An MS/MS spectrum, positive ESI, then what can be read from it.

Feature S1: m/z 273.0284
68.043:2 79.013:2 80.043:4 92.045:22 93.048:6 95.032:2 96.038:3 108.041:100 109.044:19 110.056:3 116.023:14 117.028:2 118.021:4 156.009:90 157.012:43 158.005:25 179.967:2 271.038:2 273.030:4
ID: Ion formula probably C9H11N4O2S2+. What was isolated is the M+2 isotope of that ion. Eluted at 3.4 min.

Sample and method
Source: Homo sapiens
Instrument: maXis
Clinical group: cystic fibrosis
Extract: ethyl acetate and methanol
Method: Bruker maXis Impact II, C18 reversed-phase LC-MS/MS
Material: sputum
Title: Longitudinal CF Sputum Samples
Accession: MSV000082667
